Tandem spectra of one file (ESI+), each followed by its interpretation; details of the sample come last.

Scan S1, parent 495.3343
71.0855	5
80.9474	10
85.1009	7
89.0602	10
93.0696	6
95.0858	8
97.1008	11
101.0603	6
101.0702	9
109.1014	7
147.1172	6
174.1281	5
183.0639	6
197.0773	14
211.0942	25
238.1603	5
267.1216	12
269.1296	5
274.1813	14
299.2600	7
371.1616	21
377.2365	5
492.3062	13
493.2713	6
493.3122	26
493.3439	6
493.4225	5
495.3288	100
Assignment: By mass alone: 174.1281 C12H16N+, 147.1172 C11H15+, 109.1014 C8H13+, 101.0603 C5H9O2+, 97.1008 C7H13+, 95.0858 C7H11+, 93.0696 C7H9+, 89.0602 C4H9O2+, 85.1009 C6H13+, 71.0855 C5H11+. Commonly read as 89.0602 (polyethylene glycol unit), though other structures fit. No confident formula. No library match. RT 2815 s.

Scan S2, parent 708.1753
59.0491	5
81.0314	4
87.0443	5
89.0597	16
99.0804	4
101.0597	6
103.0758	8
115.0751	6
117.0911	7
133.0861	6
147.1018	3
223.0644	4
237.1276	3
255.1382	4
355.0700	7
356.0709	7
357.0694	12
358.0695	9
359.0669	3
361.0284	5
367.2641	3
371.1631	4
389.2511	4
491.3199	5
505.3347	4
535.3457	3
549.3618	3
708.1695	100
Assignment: By mass alone: 147.1018 C7H15O3+, 133.0861 C6H13O3+, 117.0911 C6H13O2+, 103.0758 C5H11O2+, 101.0597 C5H9O2+, 99.0804 C6H11O+, 89.0597 C4H9O2+, 87.0443 C4H7O2+, 59.0491 C3H7O+. Commonly read as 133.0861 (polyethylene glycol unit), 89.0597 (polyethylene glycol unit), though other structures fit. No confident formula. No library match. RT 2821 s.

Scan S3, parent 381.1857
95.0873	6
101.0713	7	C4H9N2O+
107.9669	6
195.1367	5
232.0765	23	C16H10NO+
250.0875	9	C16H12NO2+
251.0915	4
279.0936	7
294.1364	7
299.1975	5
305.1652	5	C20H21N2O+ (C2H4O3 lost)
307.1444	79	C19H19N2O2+ (C3H6O2 lost)
308.1481	15
321.1591	33	C20H21N2O2+ (C2H4O2 lost)
322.1663	42
323.1690	11
331.1441	8	C21H19N2O2+ (CH6O2 lost)
336.1786	5
337.1914	100	C21H25N2O2+ (CO2 lost)
338.1937	17
339.1592	6	C21H23O4+ (CH2N2 lost)
339.1970	5
343.2217	5
353.1861	24	C21H25N2O3+ (CO lost)
354.1892	4
363.1669	7
379.2222	5
379.2786	5
Assignment: Ion formula probably C22H25N2O4+. Estimated probability 0.57. RT 2822 s.

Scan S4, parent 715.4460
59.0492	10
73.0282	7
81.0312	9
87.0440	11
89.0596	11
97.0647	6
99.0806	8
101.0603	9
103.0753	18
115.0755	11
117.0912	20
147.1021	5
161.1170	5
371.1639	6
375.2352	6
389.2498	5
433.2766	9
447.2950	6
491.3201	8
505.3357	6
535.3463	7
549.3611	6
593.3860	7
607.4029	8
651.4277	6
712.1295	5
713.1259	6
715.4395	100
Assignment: By mass alone: 161.1170 C8H17O3+, 147.1021 C7H15O3+, 117.0912 C6H13O2+, 115.0755 C6H11O2+, 103.0753 C5H11O2+, 101.0603 C5H9O2+, 99.0806 C6H11O+, 97.0647 C6H9O+, 89.0596 C4H9O2+, 87.0440 C4H7O2+, 73.0282 C3H5O2+, 59.0492 C3H7O+. Commonly read as 89.0596 (polyethylene glycol unit), though other structures fit. Candidate ion formulas, none certain: C39H64NaO10+ (score 0.30, explains 91%). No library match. RT 2823 s.

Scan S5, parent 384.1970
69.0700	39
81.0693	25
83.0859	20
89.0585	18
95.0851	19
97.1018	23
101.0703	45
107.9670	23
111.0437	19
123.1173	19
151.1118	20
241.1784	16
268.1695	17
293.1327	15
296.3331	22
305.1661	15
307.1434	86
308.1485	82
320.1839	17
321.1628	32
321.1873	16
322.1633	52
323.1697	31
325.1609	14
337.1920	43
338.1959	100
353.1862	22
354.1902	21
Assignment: By mass alone: 151.1118 C10H15O+, 123.1173 C9H15+, 97.1018 C7H13+, 95.0851 C7H11+, 83.0859 C6H11+, 81.0693 C6H9+, 69.0700 C5H9+. No confident formula. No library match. RT 2824 s.

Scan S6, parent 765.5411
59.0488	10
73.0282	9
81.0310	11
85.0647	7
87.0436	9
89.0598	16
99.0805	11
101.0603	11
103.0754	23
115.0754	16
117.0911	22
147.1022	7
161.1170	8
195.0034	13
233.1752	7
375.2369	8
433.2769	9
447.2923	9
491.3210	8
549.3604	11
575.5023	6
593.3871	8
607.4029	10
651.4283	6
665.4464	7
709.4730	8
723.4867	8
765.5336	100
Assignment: Mass differences fit C3H6 to 723.4867, C4H8 to 709.4730. By mass alone: 161.1170 C8H17O3+, 147.1022 C7H15O3+, 117.0911 C6H13O2+, 115.0754 C6H11O2+, 103.0754 C5H11O2+, 101.0603 C5H9O2+, 99.0805 C6H11O+, 89.0598 C4H9O2+, 87.0436 C4H7O2+, 85.0647 C5H9O+, 73.0282 C3H5O2+, 59.0488 C3H7O+. Commonly read as 89.0598 (polyethylene glycol unit), though other structures fit. No confident formula. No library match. RT 2828 s.

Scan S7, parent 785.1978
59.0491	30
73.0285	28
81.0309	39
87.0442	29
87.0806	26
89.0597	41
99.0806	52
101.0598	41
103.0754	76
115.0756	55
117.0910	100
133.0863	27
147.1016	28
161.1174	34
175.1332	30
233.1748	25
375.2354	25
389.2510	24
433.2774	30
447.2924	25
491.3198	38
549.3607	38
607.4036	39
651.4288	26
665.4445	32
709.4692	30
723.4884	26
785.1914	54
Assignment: By mass alone: 161.1174 C8H17O3+, 147.1016 C7H15O3+, 133.0863 C6H13O3+, 117.0910 C6H13O2+, 115.0756 C6H11O2+, 103.0754 C5H11O2+, 101.0598 C5H9O2+, 99.0806 C6H11O+, 89.0597 C4H9O2+, 87.0806 C5H11O+, 87.0442 C4H7O2+, 73.0285 C3H5O2+, 59.0491 C3H7O+. Commonly read as 133.0863 (polyethylene glycol unit), 89.0597 (polyethylene glycol unit), though other structures fit. No confident formula. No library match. RT 2828 s.

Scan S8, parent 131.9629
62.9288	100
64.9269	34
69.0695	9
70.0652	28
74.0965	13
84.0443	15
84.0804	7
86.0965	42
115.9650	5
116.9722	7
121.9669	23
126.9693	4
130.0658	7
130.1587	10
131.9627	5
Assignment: Reads as inorganic or metal-containing ion. Estimated probability 0.80. RT 2829 s.

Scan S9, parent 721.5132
59.0489	13	C3H7O+
73.0280	9	C3H5O2+
81.0311	14	C3H6NaO+
87.0437	10	C4H7O2+
89.0598	22	C4H9O2+
99.0809	11	C6H11O+
101.0599	13	C5H9O2+
103.0756	24	C5H11O2+
115.0752	13	C6H11O2+
117.0913	21	C6H13O2+
147.1015	8	C7H15O3+
175.1334	8	C9H19O3+
233.1749	7	C12H25O4+
313.2745	7	C19H37O3+
371.1623	7
389.2510	9	C18H38NaO7+
433.2768	8	C20H42NaO8+
447.2938	9	C21H44NaO8+
477.3042	6	C22H46NaO9+
491.3200	15	C23H48NaO9+
505.3359	7	C24H50NaO9+
549.3605	12	C26H54NaO10+
563.3766	7	C27H56NaO10+
593.3879	9	C28H58NaO11+
607.4035	12	C29H60NaO11+
651.4274	12	C31H64NaO12+ (C5H10 lost)
665.4465	9	C32H66NaO12+ (C4H8 lost)
721.5081	100	C36H74NaO12+ (precursor)
Assignment: Ion formula probably C36H74NaO12+. Estimated probability 0.63. RT 2830 s.

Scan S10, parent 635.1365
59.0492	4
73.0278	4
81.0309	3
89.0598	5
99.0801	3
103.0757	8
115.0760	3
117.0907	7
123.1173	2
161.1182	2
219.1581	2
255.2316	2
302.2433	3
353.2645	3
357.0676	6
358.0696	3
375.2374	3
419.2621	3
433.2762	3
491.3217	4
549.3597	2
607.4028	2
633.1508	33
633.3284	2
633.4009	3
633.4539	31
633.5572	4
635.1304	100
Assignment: By mass alone: 123.1173 C9H15+, 115.0760 C6H11O2+, 103.0757 C5H11O2+, 89.0598 C4H9O2+, 59.0492 C3H7O+. No confident formula. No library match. RT 2835 s.

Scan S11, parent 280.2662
67.0542	44	C5H7+
69.0698	84	C5H9+
71.0853	10	C5H11+
79.0541	15	C6H7+
81.0698	93	C6H9+
83.0855	78	C6H11+
86.0599	12	C4H8NO+
91.0544	12	C7H7+
93.0701	25	C7H9+
95.0856	100	C7H11+
97.0648	18	C6H9O+
97.1013	53	C7H13+
100.0758	20	C5H10NO+
105.0699	12	C8H9+
107.0856	21	C8H11+
109.1013	61	C8H13+
111.0806	14	C7H11O+
111.1168	12	C8H15+
114.0917	16	C6H12NO+
119.0857	18	C9H11+
121.1014	23	C9H13+
123.1170	25	C9H15+
133.1015	19	C10H13+
135.1168	16	C10H15+
147.1171	15	C11H15+
149.1328	12	C11H17+
245.2267	14	C18H29+ (H2O + NH3 lost)
263.2372	19	C18H31O+ (NH3 lost)
Assignment: The ion is C18H34NO+. Likely class: Fatty Acyls. Estimated probability 1.00. RT 2838 s.

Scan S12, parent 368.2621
69.0699	3
95.0854	4
105.0697	4	C8H9+
139.1110	4
144.0811	7	C10H10N+
172.0766	4
230.0434	3
242.1542	100	C16H20NO+
242.1903	6	C17H24N+
243.1576	20
252.1745	18	C18H22N+
270.1851	15	C18H24NO+ (C6H10O lost)
324.3263	3
368.2584	24	C24H34NO2+ (precursor)
Assignment: Ion formula probably C24H34NO2+. Estimated probability 0.82. RT 2842 s.

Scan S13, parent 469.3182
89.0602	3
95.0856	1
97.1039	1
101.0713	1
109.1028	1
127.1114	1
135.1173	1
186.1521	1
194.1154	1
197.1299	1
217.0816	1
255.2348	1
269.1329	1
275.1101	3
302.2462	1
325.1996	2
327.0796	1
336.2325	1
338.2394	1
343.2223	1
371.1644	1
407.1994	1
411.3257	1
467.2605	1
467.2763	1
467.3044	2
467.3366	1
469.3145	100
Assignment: By mass alone: 135.1173 C10H15+, 101.0713 C4H9N2O+, 95.0856 C7H11+, 89.0602 C4H9O2+. Commonly read as 89.0602 (polyethylene glycol unit), though other structures fit. No confident formula. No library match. RT 2842 s.

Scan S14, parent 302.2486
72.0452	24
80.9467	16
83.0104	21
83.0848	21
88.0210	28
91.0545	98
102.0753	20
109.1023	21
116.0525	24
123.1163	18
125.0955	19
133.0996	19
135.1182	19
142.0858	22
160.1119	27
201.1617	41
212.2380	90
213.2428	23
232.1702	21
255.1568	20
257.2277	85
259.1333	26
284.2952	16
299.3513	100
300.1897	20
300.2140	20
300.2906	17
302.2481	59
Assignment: Ion formula probably C18H33NNaO+. RT 2843 s.

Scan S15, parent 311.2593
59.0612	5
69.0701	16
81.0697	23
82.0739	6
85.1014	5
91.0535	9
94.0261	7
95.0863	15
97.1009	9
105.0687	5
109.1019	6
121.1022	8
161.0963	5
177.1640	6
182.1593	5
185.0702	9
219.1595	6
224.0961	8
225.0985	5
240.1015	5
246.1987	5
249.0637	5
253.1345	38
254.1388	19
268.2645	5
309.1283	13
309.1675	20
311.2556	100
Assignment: By mass alone: 97.1009 C7H13+, 85.1014 C6H13+, 81.0697 C6H9+, 69.0701 C5H9+. No confident formula. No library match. RT 2846 s.

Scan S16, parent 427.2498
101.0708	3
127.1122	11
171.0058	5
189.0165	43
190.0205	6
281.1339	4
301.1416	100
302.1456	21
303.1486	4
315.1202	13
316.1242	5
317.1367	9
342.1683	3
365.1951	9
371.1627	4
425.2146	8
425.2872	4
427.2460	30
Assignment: By mass alone: 127.1122 C8H15O+. Candidate ion formulas, none certain: C24H36NaO5+ (score 0.34, explains 53%). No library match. RT 2850 s.

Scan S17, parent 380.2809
81.0185	75	CH5O4+
89.0593	9
94.0262	27	C3H5NNaO+
100.0770	11
101.0719	11
105.0704	12	C8H9+
108.0418	15	C4H7NNaO+
122.0578	12	C5H9NNaO+
123.0424	9	C5H8NaO2+
136.0725	13	C6H11NNaO+
137.1316	7
178.1244	7
182.0964	10
192.1362	17	C10H19NNaO+
206.1515	24	C11H21NNaO+
209.0755	8
221.1712	9
236.1593	8
237.1105	7	C11H18NaO4+
248.1624	11	C13H23NNaO2+
250.1787	89	C13H25NNaO2+
251.1808	12
266.1735	34	C13H25NNaO3+
279.0933	13
324.1620	9
377.2720	7
378.2225	100
378.2896	7
Assignment: Ion C20H39NNaO4+, likely [M+Na]+ of C20H39NO4; structure open. Estimated probability 0.84. RT 2854 s.

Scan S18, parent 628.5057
59.0488	13	C3H7O+
73.0281	10	C3H5O2+
73.0645	7	C4H9O+
81.0305	13
87.0439	16	C4H7O2+
87.0796	6	C5H11O+
89.0597	100	C4H9O2+
99.0798	9	C6H11O+
101.0595	14	C5H9O2+
103.0761	18	C5H11O2+
117.0912	11	C6H13O2+
133.0859	59	C6H13O3+
147.1015	8	C7H15O3+
175.1321	8	C9H19O3+
177.1130	17	C8H17O4+
221.1402	7
227.1272	7	C12H19O4+
355.0700	11
375.2343	8
389.2493	9
415.2525	18
433.2736	8
447.2923	10
491.3186	12
505.3343	9
549.3578	9
625.3182	8
626.3220	6
Assignment: Ion C32H70NO10+, likely [M+NH4]+ of C32H66O10; structure open. Estimated probability 0.75. RT 2854 s.
Structure candidates for C32H66O10 [M+NH4]+, most likely first: 0.38 CCCCCCCCCCCCCCOCCOCCOCCOCCOCCOCCOCCOCCOCCO; 0.04 CCCCCCCCCCCCOCCCCOCCOCCOCCOCCOCCOCCOCCOCCO; 0.58 something else

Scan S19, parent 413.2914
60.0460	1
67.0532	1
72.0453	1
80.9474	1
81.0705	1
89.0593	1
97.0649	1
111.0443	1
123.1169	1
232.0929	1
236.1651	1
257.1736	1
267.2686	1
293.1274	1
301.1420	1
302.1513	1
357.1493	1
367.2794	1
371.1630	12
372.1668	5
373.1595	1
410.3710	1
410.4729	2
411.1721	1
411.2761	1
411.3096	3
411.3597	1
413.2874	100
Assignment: By mass alone: 123.1169 C9H15+, 111.0443 C6H7O2+, 97.0649 C6H9O+, 89.0593 C4H9O2+, 81.0705 C6H9+. No confident formula. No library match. RT 2857 s.

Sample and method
Instrument: maXis
Preparation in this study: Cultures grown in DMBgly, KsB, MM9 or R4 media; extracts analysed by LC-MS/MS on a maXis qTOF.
Run details: run type: medium control; medium: MM9
Dataset: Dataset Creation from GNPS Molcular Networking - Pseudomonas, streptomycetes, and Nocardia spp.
